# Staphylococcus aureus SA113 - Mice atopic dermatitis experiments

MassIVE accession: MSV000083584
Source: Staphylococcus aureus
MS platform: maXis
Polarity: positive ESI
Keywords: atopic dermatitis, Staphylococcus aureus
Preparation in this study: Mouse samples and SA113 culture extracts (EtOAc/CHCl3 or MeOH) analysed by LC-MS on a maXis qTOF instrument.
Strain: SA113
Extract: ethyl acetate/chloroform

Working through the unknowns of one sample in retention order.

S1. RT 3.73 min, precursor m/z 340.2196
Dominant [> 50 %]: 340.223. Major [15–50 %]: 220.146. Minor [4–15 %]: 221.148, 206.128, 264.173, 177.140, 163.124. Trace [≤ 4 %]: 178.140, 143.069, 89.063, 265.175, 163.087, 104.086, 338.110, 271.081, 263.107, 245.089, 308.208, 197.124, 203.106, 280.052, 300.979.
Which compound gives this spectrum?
Tentative formulas, best first: C17H30N3O4+ (62% of fragment height). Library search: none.

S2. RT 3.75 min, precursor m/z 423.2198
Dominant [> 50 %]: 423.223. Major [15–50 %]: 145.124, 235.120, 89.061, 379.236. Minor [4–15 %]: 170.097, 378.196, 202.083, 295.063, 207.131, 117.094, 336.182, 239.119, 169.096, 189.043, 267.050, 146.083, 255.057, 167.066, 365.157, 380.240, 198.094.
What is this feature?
Precursor loses CO2 to 379.236. Small ions: 89.061 C4H9O2+. Often a marker: 89.061 (polyethylene glycol unit); isomers are possible. No formula scored well. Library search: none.

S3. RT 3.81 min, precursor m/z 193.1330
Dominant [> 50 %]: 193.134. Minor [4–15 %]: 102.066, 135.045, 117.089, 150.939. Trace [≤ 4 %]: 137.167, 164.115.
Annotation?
Ion formula probably C11H17N2O+. A better scan would help confirm this.
